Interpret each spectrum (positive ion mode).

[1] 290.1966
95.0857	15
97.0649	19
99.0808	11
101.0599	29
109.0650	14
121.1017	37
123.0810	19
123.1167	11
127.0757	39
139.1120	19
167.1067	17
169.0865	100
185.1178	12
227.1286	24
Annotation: Ion C14H28NO5+, likely [M+NH4]+ of C14H24O5; structure open. Estimated probability 0.90. Retention time: 268 s.
Peaks:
227.1286 C12H19O4+ loss of C2H9NO
185.1178 C10H17O3+ loss of C4H11NO2
139.1120 C9H15O+ loss of C5H13NO4
127.0757 C7H11O2+ loss of C7H17NO3
123.1167 C9H15+ loss of C5H13NO5
121.1017 C9H13+ loss of C5H15NO5
109.0650 C7H9O+ loss of C7H19NO4
101.0599 C5H9O2+ loss of C9H19NO3
99.0808 C6H11O+ loss of C8H17NO4
97.0649 C6H9O+ loss of C8H19NO4
95.0857 C7H11+ loss of C7H17NO5

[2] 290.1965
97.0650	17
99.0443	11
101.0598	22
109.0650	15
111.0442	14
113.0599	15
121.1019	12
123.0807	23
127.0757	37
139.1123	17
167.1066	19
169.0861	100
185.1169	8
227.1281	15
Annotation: Ion C14H28NO5+, likely [M+NH4]+ of C14H24O5; structure open. Estimated probability 0.89. Retention time: 282 s.
Peaks:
227.1281 C12H19O4+ loss of C2H9NO
185.1169 C10H17O3+ loss of C4H11NO2
139.1123 C9H15O+ loss of C5H13NO4
127.0757 C7H11O2+ loss of C7H17NO3
121.1019 C9H13+ loss of C5H15NO5
113.0599 C6H9O2+ loss of C8H19NO3
111.0442 C6H7O2+ loss of C8H21NO3
109.0650 C7H9O+ loss of C7H19NO4
101.0598 C5H9O2+ loss of C9H19NO3
99.0443 C5H7O2+ loss of C9H21NO3
97.0650 C6H9O+ loss of C8H19NO4

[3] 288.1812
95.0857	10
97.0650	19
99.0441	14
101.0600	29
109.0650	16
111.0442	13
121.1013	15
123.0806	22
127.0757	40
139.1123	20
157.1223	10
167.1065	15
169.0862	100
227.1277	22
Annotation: Ion C14H26NO5+, likely [M+NH4]+ of C14H22O5; structure open. Estimated probability 0.76. Retention time: 287 s.
Peaks:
227.1277 C12H19O4+ loss of C2H7NO
169.0862 C9H13O3+ loss of C5H13NO2
167.1065 C10H15O2+ loss of C4H11NO3
157.1223 C9H17O2+ loss of C5H9NO3
139.1123 C9H15O+ loss of C5H11NO4
127.0757 C7H11O2+ loss of C7H15NO3
121.1013 C9H13+ loss of C5H13NO5
111.0442 C6H7O2+ loss of C8H19NO3
109.0650 C7H9O+ loss of C7H17NO4
101.0600 C5H9O2+ loss of C9H17NO3
99.0441 C5H7O2+ loss of C9H19NO3
97.0650 C6H9O+ loss of C8H17NO4
95.0857 C7H11+ loss of C7H15NO5

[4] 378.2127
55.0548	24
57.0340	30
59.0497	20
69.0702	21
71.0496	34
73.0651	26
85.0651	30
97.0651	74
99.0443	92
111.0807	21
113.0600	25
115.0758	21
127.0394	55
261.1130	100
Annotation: Ion C17H32NO8+, likely [M+NH4]+ of C17H28O8; structure open. Estimated probability 0.85. Retention time: 311 s.
Peaks:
261.1130 C15H17O4+ loss of C2H15NO4
127.0394 C6H7O3+
115.0758 C6H11O2+
113.0600 C6H9O2+
111.0807 C7H11O+
99.0443 C5H7O2+
97.0651 C6H9O+
85.0651 C5H9O+
73.0651 C4H9O+
71.0496 C4H7O+
69.0702 C5H9+
59.0497 C3H7O+
57.0340 C3H5O+
55.0548 C4H7+

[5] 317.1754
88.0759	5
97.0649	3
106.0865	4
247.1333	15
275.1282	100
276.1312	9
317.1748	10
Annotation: Ion C19H25O4+, likely [M+H]+ of C19H24O4; structure open. Estimated probability 0.79. Retention time: 311 s.
Peaks:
317.1748 precursor
275.1282 C16H19O4+ loss of C3H6
247.1333 C15H19O3+ loss of C4H6O

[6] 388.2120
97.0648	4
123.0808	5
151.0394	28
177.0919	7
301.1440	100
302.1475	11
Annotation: Ion formula probably C22H30NO5+. Estimated probability 0.80. Retention time: 283 s.
Peaks:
301.1440 C18H21O4+ loss of C4H9NO
177.0919 C11H13O2+
151.0394 C8H7O3+

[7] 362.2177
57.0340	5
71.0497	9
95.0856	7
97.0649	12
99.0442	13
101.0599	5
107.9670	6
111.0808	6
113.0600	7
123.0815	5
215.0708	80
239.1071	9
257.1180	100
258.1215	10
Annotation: Ion formula C17H32NO7+; adduct and structure open. A better scan would help confirm this. Some main peaks are unassigned, so the spectrum may be mixed. Retention time: 288 s.

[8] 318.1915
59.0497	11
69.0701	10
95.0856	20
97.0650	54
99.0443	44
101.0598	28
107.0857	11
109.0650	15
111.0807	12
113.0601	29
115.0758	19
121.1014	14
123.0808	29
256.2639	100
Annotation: Ion C15H28NO6+, likely [M+NH4]+ of C15H24O6; structure open. A better scan would help confirm this. Estimated probability 0.77. Retention time: 273 s.
Peaks:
121.1014 C9H13+ loss of C6H15NO6
115.0758 C6H11O2+
113.0601 C6H9O2+
111.0807 C7H11O+
109.0650 C7H9O+
107.0857 C8H11+
101.0598 C5H9O2+
99.0443 C5H7O2+
97.0650 C6H9O+
95.0856 C7H11+
69.0701 C5H9+
59.0497 C3H7O+

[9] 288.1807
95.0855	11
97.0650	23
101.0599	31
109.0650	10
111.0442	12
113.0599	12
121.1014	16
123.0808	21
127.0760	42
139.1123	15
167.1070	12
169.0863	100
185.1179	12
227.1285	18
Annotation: Ion C14H26NO5+, likely [M+NH4]+ of C14H22O5; structure open. Estimated probability 0.76. Retention time: 264 s.
Peaks:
227.1285 C12H19O4+ loss of C2H7NO
185.1179 C10H17O3+ loss of C4H9NO2
169.0863 C9H13O3+ loss of C5H13NO2
167.1070 C10H15O2+ loss of C4H11NO3
139.1123 C9H15O+ loss of C5H11NO4
127.0760 C7H11O2+ loss of C7H15NO3
121.1014 C9H13+ loss of C5H13NO5
113.0599 C6H9O2+ loss of C8H17NO3
111.0442 C6H7O2+ loss of C8H19NO3
109.0650 C7H9O+ loss of C7H17NO4
101.0599 C5H9O2+ loss of C9H17NO3
97.0650 C6H9O+ loss of C8H17NO4
95.0855 C7H11+ loss of C7H15NO5

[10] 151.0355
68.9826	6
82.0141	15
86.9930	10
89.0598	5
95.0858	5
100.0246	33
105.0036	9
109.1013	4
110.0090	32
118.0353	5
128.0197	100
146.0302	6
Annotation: Reads as magnesium adduct ion (MgC5H7N2O2+). Estimated probability 0.79. Retention time: 311 s.

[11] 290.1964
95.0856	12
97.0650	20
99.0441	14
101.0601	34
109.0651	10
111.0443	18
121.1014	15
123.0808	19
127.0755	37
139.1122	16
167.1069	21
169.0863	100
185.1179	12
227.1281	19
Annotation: Ion C14H28NO5+, likely [M+NH4]+ of C14H24O5; structure open. Estimated probability 0.90. Retention time: 293 s.
Peaks:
227.1281 C12H19O4+ loss of C2H9NO
185.1179 C10H17O3+ loss of C4H11NO2
139.1122 C9H15O+ loss of C5H13NO4
127.0755 C7H11O2+ loss of C7H17NO3
121.1014 C9H13+ loss of C5H15NO5
111.0443 C6H7O2+ loss of C8H21NO3
109.0651 C7H9O+ loss of C7H19NO4
101.0601 C5H9O2+ loss of C9H19NO3
99.0441 C5H7O2+ loss of C9H21NO3
97.0650 C6H9O+ loss of C8H19NO4
95.0856 C7H11+ loss of C7H17NO5

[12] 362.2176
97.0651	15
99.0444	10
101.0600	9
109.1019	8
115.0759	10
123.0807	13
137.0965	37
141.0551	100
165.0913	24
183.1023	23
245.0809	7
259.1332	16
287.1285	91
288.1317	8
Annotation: Ion C17H32NO7+, likely [M+NH4]+ of C17H28O7; structure open. Estimated probability 0.85. Retention time: 272 s.
Peaks:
259.1332 C16H19O3+ loss of CH13NO4
183.1023 C10H15O3+ loss of C7H17NO4
165.0913 C10H13O2+ loss of C7H19NO5
141.0551 C7H9O3+
137.0965 C9H13O+
115.0759 C6H11O2+
109.1019 C8H13+
101.0600 C5H9O2+
99.0444 C5H7O2+
97.0651 C6H9O+

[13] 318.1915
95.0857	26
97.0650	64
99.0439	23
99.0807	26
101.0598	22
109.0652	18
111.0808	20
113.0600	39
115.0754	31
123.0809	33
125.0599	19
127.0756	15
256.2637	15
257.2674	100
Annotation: Ion C15H28NO6+, likely [M+NH4]+ of C15H24O6; structure open. Estimated probability 0.91. Retention time: 271 s.
Peaks:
127.0756 C7H11O2+ loss of C8H17NO4
125.0599 C7H9O2+ loss of C8H19NO4
115.0754 C6H11O2+
113.0600 C6H9O2+
111.0808 C7H11O+
109.0652 C7H9O+
101.0598 C5H9O2+
99.0807 C6H11O+
99.0439 C5H7O2+
97.0650 C6H9O+
95.0857 C7H11+

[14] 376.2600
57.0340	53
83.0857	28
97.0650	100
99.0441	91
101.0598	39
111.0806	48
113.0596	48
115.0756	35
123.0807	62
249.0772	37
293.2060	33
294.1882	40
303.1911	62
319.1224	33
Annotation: [M+H]+ of C21H33N3O3; best candidate, uncertain: CC(C)(C)C(=O)Nc1cc(NC(=O)C(C)(C)C)cc(NC(=O)C(C)(C)C)c1. Likely class: Benzene and substituted derivatives. A better scan would help confirm this. Estimated probability 0.59. Retention time: 292 s.
Peaks:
115.0756 C6H11O2+
113.0596 C6H9O2+
111.0806 C7H11O+
101.0598 C5H9O2+
99.0441 C5H7O2+
97.0650 C6H9O+
83.0857 C6H11+
57.0340 C3H5O+
Candidates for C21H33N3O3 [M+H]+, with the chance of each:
CC(C)(C)C(=O)Nc1cc(NC(=O)C(C)(C)C)cc(NC(=O)C(C)(C)C)c1: 0.59
N-[3,5-bis(2-methylbutanoylamino)phenyl]-2-methylbutanamide, CCC(C)C(=O)Nc1cc(NC(=O)C(C)CC)cc(NC(=O)C(C)CC)c1: 0.04
CC(C)(C)C(=O)Nc1ccc(NC(=O)C(C)(C)C)c(NC(=O)C(C)(C)C)c1: 0.04
none of these: 0.33

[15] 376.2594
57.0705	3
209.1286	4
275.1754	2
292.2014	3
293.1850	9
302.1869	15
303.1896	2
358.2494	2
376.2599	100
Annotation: Likely CC(C)(C)C(=O)Nc1cc(NC(=O)C(C)(C)C)cc(NC(=O)C(C)(C)C)c1 (C21H33N3O3, [M+H]+). Likely class: Benzene and substituted derivatives. Estimated probability 0.76. Retention time: 294 s.
Peaks:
376.2599 precursor
358.2494 C21H32N3O2+ loss of H2O
302.1869 C17H24N3O2+ loss of C4H10O
275.1754 C16H23N2O2+ loss of C5H11NO
209.1286 C11H17N2O2+ loss of C10H17NO
57.0705 C4H9+
Candidates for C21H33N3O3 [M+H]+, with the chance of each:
CC(C)(C)C(=O)Nc1cc(NC(=O)C(C)(C)C)cc(NC(=O)C(C)(C)C)c1: 0.76
none of these: 0.24

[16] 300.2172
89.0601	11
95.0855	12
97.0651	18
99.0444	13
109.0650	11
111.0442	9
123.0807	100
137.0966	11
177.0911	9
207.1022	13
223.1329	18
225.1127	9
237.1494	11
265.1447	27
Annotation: Ion formula probably C16H30NO4+. Estimated probability 0.85. Retention time: 264 s.
Peaks:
237.1494 C14H21O3+ loss of C2H9NO
223.1329 C13H19O3+ loss of C3H11NO
137.0966 C9H13O+ loss of C7H17NO3
111.0442 C6H7O2+ loss of C10H23NO2
109.0650 C7H9O+ loss of C9H21NO3
99.0444 C5H7O2+
97.0651 C6H9O+
95.0855 C7H11+

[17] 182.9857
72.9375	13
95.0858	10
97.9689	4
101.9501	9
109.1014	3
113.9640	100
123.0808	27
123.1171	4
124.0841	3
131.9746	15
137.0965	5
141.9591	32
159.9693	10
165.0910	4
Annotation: Reads as iron adduct ion (FeC5H7N2O2+). Estimated probability 0.75. Retention time: 262 s.

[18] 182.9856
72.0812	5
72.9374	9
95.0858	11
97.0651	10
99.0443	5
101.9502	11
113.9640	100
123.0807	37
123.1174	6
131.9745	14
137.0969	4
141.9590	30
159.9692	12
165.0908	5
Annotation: Reads as inorganic or metal-containing ion. Estimated probability 0.80. Retention time: 280 s.

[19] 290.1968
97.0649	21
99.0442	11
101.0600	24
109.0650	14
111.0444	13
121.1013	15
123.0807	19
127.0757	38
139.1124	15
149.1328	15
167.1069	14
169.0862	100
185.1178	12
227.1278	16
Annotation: Ion C14H28NO5+, likely [M+NH4]+ of C14H24O5; structure open. Estimated probability 0.90. Retention time: 263 s.
Peaks:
227.1278 C12H19O4+ loss of C2H9NO
185.1178 C10H17O3+ loss of C4H11NO2
149.1328 C11H17+ loss of C3H11NO5
139.1124 C9H15O+ loss of C5H13NO4
127.0757 C7H11O2+ loss of C7H17NO3
121.1013 C9H13+ loss of C5H15NO5
111.0444 C6H7O2+ loss of C8H21NO3
109.0650 C7H9O+ loss of C7H19NO4
101.0600 C5H9O2+ loss of C9H19NO3
99.0442 C5H7O2+ loss of C9H21NO3
97.0649 C6H9O+ loss of C8H19NO4

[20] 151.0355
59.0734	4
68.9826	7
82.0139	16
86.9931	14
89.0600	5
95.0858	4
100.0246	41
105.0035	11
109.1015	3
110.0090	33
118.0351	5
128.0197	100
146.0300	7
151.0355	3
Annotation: Reads as magnesium adduct ion (MgC5H7N2O2+). Estimated probability 0.79. Retention time: 296 s.

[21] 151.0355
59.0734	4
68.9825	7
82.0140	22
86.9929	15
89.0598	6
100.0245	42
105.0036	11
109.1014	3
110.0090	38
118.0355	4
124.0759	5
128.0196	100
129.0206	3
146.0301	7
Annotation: Reads as magnesium adduct ion (MgC5H7N2O2+). Estimated probability 0.79. Retention time: 280 s.

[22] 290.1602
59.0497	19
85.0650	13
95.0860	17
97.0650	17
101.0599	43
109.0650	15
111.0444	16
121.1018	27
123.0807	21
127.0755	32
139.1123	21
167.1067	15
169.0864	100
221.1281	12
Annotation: Ion C13H24NO6+, likely [M+H]+ of C13H23NO6; structure open. Estimated probability 0.80. Retention time: 270 s.
Peaks:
169.0864 C9H13O3+ loss of C4H11NO3
167.1067 C10H15O2+ loss of C3H9NO4
139.1123 C9H15O+ loss of C4H9NO5
127.0755 C7H11O2+ loss of C6H13NO4
121.1018 C9H13+ loss of C4H11NO6
111.0444 C6H7O2+ loss of C7H17NO4
109.0650 C7H9O+ loss of C6H15NO5
101.0599 C5H9O2+ loss of C8H15NO4
97.0650 C6H9O+ loss of C7H15NO5
95.0860 C7H11+ loss of C6H13NO6
85.0650 C5H9O+
59.0497 C3H7O+
Candidates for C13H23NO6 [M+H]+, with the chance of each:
diethyl 2-[(2S)-4-methyl-1-nitropentan-2-yl]propanedioate, CCOC(=O)C(C(=O)OCC)C(CC(C)C)C[N+](=O)[O-]: 0.20
diethyl 2-(2-nitropropan-2-yl)hexanedioate, CCOC(=O)CCCC(C(=O)OCC)C(C)(C)[N+](=O)[O-]: 0.03
none of these: 0.77

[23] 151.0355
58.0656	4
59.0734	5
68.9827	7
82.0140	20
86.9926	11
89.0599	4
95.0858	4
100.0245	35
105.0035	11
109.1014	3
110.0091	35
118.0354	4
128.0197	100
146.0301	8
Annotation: Reads as magnesium adduct ion (MgC5H7N2O2+). Estimated probability 0.79. Retention time: 302 s.

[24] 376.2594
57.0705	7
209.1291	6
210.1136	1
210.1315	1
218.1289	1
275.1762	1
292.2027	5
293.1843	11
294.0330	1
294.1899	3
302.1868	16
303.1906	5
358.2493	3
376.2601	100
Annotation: Likely CC(C)(C)C(=O)Nc1cc(NC(=O)C(C)(C)C)cc(NC(=O)C(C)(C)C)c1 (C21H33N3O3, [M+H]+). Likely class: Benzene and substituted derivatives. Estimated probability 0.76. Retention time: 294 s.
Peaks:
376.2601 precursor
358.2493 C21H32N3O2+ loss of H2O
302.1868 C17H24N3O2+ loss of C4H10O
292.2027 C16H26N3O2+ loss of C5H8O
275.1762 C16H23N2O2+ loss of C5H11NO
218.1289 C12H16N3O+ loss of C9H18O2
210.1136 C11H16NO3+ loss of C10H18N2
209.1291 C11H17N2O2+ loss of C10H17NO
57.0705 C4H9+
Candidates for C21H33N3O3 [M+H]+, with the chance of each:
CC(C)(C)C(=O)Nc1cc(NC(=O)C(C)(C)C)cc(NC(=O)C(C)(C)C)c1: 0.76
none of these: 0.24

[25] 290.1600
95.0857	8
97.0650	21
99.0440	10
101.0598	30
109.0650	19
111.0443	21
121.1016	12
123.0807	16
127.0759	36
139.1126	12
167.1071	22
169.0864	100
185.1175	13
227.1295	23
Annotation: Ion C13H24NO6+, likely [M+NH4]+ of C13H20O6; structure open. Estimated probability 0.89. Retention time: 301 s.
Peaks:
227.1295 C12H19O4+ loss of CH5NO2
185.1175 C10H17O3+ loss of C3H7NO3
169.0864 C9H13O3+ loss of C4H11NO3
167.1071 C10H15O2+ loss of C3H9NO4
139.1126 C9H15O+ loss of C4H9NO5
127.0759 C7H11O2+ loss of C6H13NO4
121.1016 C9H13+ loss of C4H11NO6
111.0443 C6H7O2+ loss of C7H17NO4
109.0650 C7H9O+ loss of C6H15NO5
101.0598 C5H9O2+ loss of C8H15NO4
99.0440 C5H7O2+ loss of C8H17NO4
97.0650 C6H9O+ loss of C7H15NO5
95.0857 C7H11+ loss of C6H13NO6
Candidates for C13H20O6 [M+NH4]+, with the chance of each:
6,8-dioxotridecanedioic acid, O=C(O)CCCCC(=O)CC(=O)CCCCC(=O)O: 0.05
CCC1CC(=O)OC(C)CC(=O)OC(C)CC(=O)O1: 0.03
CC(C)(CC(=O)CC(=O)CC(C)(C)C(=O)O)C(=O)O (in silico): 0.03
none of these: 0.89

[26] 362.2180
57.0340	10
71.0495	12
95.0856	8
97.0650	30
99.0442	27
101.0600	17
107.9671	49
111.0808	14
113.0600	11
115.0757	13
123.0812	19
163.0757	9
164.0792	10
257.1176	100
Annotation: Ion formula probably C17H32NO7+. Some main peaks are unassigned, so the spectrum may be mixed. Retention time: 282 s.

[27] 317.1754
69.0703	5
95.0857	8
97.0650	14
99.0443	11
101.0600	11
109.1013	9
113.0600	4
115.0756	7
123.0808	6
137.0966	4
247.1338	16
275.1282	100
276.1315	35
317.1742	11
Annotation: Ion C19H25O4+, likely [M+H]+ of C19H24O4; structure open. Estimated probability 0.77. Retention time: 311 s.
Peaks:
317.1742 precursor
275.1282 C16H19O4+ loss of C3H6
247.1338 C15H19O3+ loss of C4H6O
137.0966 C9H13O+ loss of C10H12O3
115.0756 C6H11O2+
113.0600 C6H9O2+
109.1013 C8H13+
101.0600 C5H9O2+
99.0443 C5H7O2+
97.0650 C6H9O+
95.0857 C7H11+
69.0703 C5H9+

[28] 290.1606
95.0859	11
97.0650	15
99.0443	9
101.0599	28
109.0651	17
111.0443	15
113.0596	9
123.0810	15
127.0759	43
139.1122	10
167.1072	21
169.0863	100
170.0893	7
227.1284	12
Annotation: Ion C13H24NO6+, likely [M+NH4]+ of C13H20O6; structure open. Estimated probability 0.90. Retention time: 295 s.
Peaks:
227.1284 C12H19O4+ loss of CH5NO2
169.0863 C9H13O3+ loss of C4H11NO3
167.1072 C10H15O2+ loss of C3H9NO4
139.1122 C9H15O+ loss of C4H9NO5
127.0759 C7H11O2+ loss of C6H13NO4
113.0596 C6H9O2+ loss of C7H15NO4
111.0443 C6H7O2+ loss of C7H17NO4
109.0651 C7H9O+ loss of C6H15NO5
101.0599 C5H9O2+ loss of C8H15NO4
99.0443 C5H7O2+ loss of C8H17NO4
97.0650 C6H9O+ loss of C7H15NO5
95.0859 C7H11+ loss of C6H13NO6
Candidates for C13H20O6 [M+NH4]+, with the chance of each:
6,8-dioxotridecanedioic acid, O=C(O)CCCCC(=O)CC(=O)CCCCC(=O)O: 0.05
CCC1CC(=O)OC(C)CC(=O)OC(C)CC(=O)O1: 0.03
CC(C)(CC(=O)CC(=O)CC(C)(C)C(=O)O)C(=O)O (in silico): 0.03
none of these: 0.89

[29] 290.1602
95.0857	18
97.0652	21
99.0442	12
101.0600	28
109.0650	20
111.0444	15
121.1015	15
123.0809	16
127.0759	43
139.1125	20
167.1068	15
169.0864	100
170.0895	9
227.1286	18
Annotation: Ion C13H24NO6+, likely [M+NH4]+ of C13H20O6; structure open. Estimated probability 0.89. Retention time: 289 s.
Peaks:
227.1286 C12H19O4+ loss of CH5NO2
169.0864 C9H13O3+ loss of C4H11NO3
167.1068 C10H15O2+ loss of C3H9NO4
139.1125 C9H15O+ loss of C4H9NO5
127.0759 C7H11O2+ loss of C6H13NO4
121.1015 C9H13+ loss of C4H11NO6
111.0444 C6H7O2+ loss of C7H17NO4
109.0650 C7H9O+ loss of C6H15NO5
101.0600 C5H9O2+ loss of C8H15NO4
99.0442 C5H7O2+ loss of C8H17NO4
97.0652 C6H9O+ loss of C7H15NO5
95.0857 C7H11+ loss of C6H13NO6
Candidates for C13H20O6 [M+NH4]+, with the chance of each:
6,8-dioxotridecanedioic acid, O=C(O)CCCCC(=O)CC(=O)CCCCC(=O)O: 0.05
CCC1CC(=O)OC(C)CC(=O)OC(C)CC(=O)O1: 0.03
CC(C)(CC(=O)CC(=O)CC(C)(C)C(=O)O)C(=O)O (in silico): 0.03
none of these: 0.89

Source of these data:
Organism or sample type: Homo sapiens
Instrument: Q Exactive
Preparation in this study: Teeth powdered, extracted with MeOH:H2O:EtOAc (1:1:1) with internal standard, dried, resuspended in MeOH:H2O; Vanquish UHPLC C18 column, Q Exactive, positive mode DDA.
Material: tooth crown (enamel and dentin)
Method: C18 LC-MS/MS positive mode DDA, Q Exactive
Treatment: peroxymonosulfate bleaching
Dataset: phase 3 300 human teeth samples
